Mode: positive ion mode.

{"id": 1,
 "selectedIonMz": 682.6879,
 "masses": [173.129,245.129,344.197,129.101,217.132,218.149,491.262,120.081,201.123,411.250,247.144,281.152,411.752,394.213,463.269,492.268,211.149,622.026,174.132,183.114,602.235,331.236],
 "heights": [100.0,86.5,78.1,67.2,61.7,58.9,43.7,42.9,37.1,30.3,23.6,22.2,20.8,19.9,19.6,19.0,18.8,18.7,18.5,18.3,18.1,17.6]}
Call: Fragments with one fitting formula: 120.081 C8H10N+. It comes off at 355 s.

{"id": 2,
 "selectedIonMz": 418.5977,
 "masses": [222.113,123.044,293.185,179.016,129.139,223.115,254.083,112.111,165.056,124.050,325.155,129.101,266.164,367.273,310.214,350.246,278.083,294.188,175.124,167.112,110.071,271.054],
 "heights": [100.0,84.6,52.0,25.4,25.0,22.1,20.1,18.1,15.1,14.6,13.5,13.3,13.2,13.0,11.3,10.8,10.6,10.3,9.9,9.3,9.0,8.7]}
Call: Fragments with one fitting formula: 129.139 C7H17N2+, 112.111 C7H14N+. It comes off at 239 s.

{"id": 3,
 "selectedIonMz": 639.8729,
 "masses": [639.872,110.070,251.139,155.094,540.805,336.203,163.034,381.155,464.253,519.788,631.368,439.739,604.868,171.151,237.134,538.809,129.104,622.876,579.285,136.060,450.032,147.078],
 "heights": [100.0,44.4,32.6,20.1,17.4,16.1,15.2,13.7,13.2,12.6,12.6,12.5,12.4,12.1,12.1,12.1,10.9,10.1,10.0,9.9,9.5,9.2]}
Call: Fragments with one fitting formula: 171.151 C9H19N2O+. It comes off at 215 s.

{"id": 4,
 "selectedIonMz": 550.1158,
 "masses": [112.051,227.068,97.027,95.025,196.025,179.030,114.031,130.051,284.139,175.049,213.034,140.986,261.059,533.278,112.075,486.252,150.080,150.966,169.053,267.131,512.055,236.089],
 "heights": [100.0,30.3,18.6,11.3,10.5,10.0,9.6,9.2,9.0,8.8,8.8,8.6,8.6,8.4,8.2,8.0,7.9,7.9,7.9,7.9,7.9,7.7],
 "assignment": ["","","","","","C4H7N2O6+","","C5H8NO3+","","C2H12N2O5P+","","","","","C6H10NO+","","","","","","","C7H14N3O6+"]}
Call: Tentatively Nc1ccn(C2OC(COP(=O)(O)OC3C(O)C(CO)OC3n3ccc(=O)[nH]c3=O)C(O)C2O)c(=O)n1 or a related isomer (C18H24N5O13P, [M+H]+). Class: Pyrimidine nucleotides. A better scan would help confirm this. It comes off at 155 s.
Chance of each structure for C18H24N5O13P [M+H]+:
  Nc1ccn(C2OC(CO)C(OP(=O)(O)OCC3OC(n4ccc(=O)[nH]c4=O)C(O)C3O)C2O)c(=O)n1 (30%)
  Nc1ccn(C2OC(COP(=O)(O)OC3C(CO)OC(n4ccc(=O)[nH]c4=O)C3O)C(O)C2O)c(=O)n1 (24%)
  Nc1ccn(C2OC(COP(=O)(O)OC3C(O)C(CO)OC3n3ccc(=O)[nH]c3=O)C(O)C2O)c(=O)n1 (4%)
  something else (42%)

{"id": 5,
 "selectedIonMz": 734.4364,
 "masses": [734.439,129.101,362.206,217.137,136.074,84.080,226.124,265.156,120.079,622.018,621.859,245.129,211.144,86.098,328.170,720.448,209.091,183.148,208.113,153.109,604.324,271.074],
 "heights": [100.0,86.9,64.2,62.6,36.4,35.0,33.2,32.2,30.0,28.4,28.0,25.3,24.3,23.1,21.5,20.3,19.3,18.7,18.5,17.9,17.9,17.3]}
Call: Fragments with one fitting formula: 86.098 C5H12N+, 84.080 C5H10N+. It comes off at 360 s.

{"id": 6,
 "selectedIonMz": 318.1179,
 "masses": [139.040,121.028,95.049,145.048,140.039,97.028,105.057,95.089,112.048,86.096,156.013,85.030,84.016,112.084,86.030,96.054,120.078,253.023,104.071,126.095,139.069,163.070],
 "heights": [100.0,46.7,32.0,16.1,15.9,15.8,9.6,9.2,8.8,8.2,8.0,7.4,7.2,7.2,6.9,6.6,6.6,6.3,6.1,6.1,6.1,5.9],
 "assignment": ["C7H7O3+ (C6H13NO5 lost)","C7H5O2+ (C6H15NO6 lost)","C6H7O+","","","C5H5O2+","","","","","C2H6NO7+ (C11H14O lost)","","","","","","","","","","",""]}
Call: Best ion formula, uncertain: C13H20NO8+. It comes off at 110 s.
Chance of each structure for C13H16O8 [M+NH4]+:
  Benzoic acid + 1O, O-Hex, O=C(O)c1ccc(OC2OC(CO)C(O)C(O)C2O)cc1 (7%)
  1-(4-Hydroxybenzoyl)glucose, O=C(OC1OC(CO)C(O)C(O)C1O)c1ccc(O)cc1 (5%)
  glucosyl salicylate, O=C(OC1OC(CO)C(O)C(O)C1O)c1ccccc1O (4%)
  something else (84%)

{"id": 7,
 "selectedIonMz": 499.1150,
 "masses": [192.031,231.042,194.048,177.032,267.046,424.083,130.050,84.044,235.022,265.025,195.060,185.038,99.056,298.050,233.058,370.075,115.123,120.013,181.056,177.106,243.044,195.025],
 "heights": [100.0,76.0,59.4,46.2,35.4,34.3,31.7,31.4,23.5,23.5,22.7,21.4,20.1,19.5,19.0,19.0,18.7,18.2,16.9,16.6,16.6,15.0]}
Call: Neutral losses: C2H5NO2 to 424.083. Fragments with one fitting formula: 130.050 C5H8NO3+, 115.123 C6H15N2+, 99.056 C4H7N2O+, 84.044 C4H6NO+. It comes off at 120 s.

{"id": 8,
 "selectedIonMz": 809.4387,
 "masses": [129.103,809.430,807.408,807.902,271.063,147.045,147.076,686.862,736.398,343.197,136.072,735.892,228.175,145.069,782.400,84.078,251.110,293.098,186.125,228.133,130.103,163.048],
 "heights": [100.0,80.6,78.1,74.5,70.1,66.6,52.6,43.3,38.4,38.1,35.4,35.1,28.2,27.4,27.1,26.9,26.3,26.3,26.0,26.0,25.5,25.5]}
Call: Fragments with one fitting formula: 147.076 C5H11N2O3+. It comes off at 297 s.

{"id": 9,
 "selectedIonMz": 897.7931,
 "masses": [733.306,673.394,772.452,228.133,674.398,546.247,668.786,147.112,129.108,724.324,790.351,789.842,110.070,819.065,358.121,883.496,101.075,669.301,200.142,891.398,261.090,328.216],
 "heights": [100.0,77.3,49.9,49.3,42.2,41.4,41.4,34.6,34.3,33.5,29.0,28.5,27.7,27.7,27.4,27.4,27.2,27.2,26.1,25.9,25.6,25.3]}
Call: Fragments with one fitting formula: 147.112 C6H15N2O2+. It comes off at 380 s.

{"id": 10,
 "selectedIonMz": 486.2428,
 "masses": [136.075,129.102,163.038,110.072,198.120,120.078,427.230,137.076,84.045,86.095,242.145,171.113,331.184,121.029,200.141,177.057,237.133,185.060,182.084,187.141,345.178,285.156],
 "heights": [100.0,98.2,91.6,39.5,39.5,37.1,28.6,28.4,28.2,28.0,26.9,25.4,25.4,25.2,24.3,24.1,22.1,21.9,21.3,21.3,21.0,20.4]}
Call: Fragments with one fitting formula: 84.045 C4H6NO+. It comes off at 259 s.

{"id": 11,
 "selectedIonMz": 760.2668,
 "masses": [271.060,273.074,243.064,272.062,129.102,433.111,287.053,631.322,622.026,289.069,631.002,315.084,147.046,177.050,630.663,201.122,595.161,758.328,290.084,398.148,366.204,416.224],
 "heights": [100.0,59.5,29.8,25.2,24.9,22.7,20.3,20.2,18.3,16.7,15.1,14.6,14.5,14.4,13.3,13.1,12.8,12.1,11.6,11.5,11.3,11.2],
 "assignment": ["C15H11O5+","C15H13O5+","C14H11O4+","","","C21H21O10+","C15H11O6+","","","C15H13O6+","","C17H15O6+","","","","","","","","","","C27H30NO3+"]}
Call: C33H46NO19+; most likely C33H42O19 as [M+NH4]+. No structure assigned. It comes off at 271 s.
Chance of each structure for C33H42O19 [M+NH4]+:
  CC1OC(OC2C(OC3C(OC4C(=O)c5c(O)cc(O)cc5OC4c4ccc(O)cc4)OC(C)C(O)C3O)OC(CO)C(O)C2O)C(O)C(O)C1O (5%)
  CC1OC(Oc2cc(O)c3c(c2)OC(c2ccc(O)cc2)C(OC2OC(CO)C(O)C(O)C2OC2OC(C)C(O)C(O)C2O)C3=O)C(O)C(O)C1O (4%)
  CC1OC(OC2C(Oc3cc(O)c4c(c3)OC(c3ccc(O)cc3)CC4=O)OC(CO)C(O)C2O)C(O)C(O)C1OC1OC(CO)C(O)C(O)C1O (4%)
  CC1OC(OC2C(Oc3cc(O)c4c(c3)OC(c3ccc(OC5OC(CO)C(O)C(O)C5O)cc3)CC4=O)OC(CO)C(O)C2O)C(O)C(O)C1O (3%)
  something else (84%)

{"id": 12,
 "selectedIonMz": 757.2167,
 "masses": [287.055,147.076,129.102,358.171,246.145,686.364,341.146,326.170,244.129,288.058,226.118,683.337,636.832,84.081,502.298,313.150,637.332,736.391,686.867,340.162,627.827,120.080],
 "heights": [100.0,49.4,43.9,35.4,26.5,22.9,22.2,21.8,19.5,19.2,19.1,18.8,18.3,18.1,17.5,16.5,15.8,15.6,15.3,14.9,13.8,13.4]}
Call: Fragments with one fitting formula: 147.076 C5H11N2O3+, 84.081 C5H10N+. It comes off at 292 s.

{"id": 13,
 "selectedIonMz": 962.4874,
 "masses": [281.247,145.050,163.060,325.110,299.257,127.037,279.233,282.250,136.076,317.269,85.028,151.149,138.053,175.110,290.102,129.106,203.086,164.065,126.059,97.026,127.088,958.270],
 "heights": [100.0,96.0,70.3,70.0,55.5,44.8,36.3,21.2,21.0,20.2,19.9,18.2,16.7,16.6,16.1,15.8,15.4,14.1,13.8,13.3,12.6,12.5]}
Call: Fragments with one fitting formula: 151.149 C11H19+, 85.028 C4H5O2+. It comes off at 384 s.

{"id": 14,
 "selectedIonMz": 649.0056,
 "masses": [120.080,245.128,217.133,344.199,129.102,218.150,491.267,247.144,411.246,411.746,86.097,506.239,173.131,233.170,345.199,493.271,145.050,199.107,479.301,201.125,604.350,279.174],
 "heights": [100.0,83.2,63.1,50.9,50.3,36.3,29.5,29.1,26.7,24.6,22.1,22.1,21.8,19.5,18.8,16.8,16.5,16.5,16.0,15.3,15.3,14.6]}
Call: Fragments with one fitting formula: 86.097 C5H12N+. It comes off at 355 s.

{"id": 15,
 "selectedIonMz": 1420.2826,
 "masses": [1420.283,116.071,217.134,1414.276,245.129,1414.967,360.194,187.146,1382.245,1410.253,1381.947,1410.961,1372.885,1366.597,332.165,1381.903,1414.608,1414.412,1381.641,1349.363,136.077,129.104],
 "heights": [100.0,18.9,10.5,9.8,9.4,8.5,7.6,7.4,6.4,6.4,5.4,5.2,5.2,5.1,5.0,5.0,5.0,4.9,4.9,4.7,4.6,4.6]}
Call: Fragments with one fitting formula: 136.077 C8H10NO+, 116.071 C5H10NO2+. It comes off at 373 s.

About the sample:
Sample origin: Solanum tuberosum
Instrument: maXis Impact
Material: potato tuber
Strain: Mountain Rose
Method: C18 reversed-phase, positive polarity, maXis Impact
Treatment: Steamed
Flesh color: Red
Project: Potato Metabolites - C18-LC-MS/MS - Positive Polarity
